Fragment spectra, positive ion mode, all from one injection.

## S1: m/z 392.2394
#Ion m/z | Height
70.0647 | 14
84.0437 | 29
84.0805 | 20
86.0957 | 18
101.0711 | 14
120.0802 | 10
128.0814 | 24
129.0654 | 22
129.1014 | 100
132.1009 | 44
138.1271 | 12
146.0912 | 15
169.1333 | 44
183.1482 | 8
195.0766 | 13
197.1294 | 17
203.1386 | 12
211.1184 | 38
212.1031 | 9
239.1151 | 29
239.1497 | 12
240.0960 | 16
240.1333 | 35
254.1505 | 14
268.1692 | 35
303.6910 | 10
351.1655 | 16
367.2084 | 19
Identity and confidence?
By mass alone: 101.0711 C4H9N2O+, 86.0957 C5H12N+, 84.0805 C5H10N+, 70.0647 C4H8N+. Possible markers: 86.0957 (leucine or isoleucine immonium), 84.0805 (lysine or pipecolate immonium). tR 157 s.

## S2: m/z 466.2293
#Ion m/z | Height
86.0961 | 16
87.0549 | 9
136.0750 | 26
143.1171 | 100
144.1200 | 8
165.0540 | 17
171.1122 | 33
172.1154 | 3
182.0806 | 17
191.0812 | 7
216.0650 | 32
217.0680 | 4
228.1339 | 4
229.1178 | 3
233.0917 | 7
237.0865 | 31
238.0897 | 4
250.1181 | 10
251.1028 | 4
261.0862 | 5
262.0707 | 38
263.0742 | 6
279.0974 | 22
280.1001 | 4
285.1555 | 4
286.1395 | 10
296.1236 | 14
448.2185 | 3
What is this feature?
C21H32N5O7+; most likely C21H31N5O7 as [M+H]+. No structure assigned. This scan alone may not settle the call. tR 158 s.
Assigned peaks: 86.0961 = C5H12N+ | 87.0549 = C3H7N2O+ | 136.0750 = C8H10NO+ | 143.1171 = C7H15N2O+ | 165.0540 = C9H9O3+ | 171.1122 = C8H15N2O2+ | 182.0806 = C9H12NO3+ | 191.0812 = C10H11N2O2+ | 216.0650 = C12H10NO3+ | 262.0707 = C13H12NO5+
Ranked candidates for C21H31N5O7 [M+H]+: CC(C)CC(NC(=O)CN)C(=O)NC(CC(N)=O)C(=O)NC(Cc1ccc(O)cc1)C(=O)O (in silico): 0.14 | CCC(C)C(NC(=O)CN)C(=O)NC(CC(N)=O)C(=O)NC(Cc1ccc(O)cc1)C(=O)O (in silico): 0.03 | other: 0.83

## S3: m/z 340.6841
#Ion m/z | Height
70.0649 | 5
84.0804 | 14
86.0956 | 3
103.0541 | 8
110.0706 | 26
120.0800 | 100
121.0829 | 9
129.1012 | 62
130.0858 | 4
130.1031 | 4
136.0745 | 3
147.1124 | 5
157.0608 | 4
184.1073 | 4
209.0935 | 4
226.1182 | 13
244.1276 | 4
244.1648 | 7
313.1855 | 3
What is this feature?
By mass alone: 84.0804 C5H10N+, 70.0649 C4H8N+. tR 160 s.

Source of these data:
Organism: Mus musculus
Mass spectrometer: impact
Method: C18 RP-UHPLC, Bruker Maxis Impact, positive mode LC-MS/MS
Keywords: GNPS, Metabolomics, mus musculus
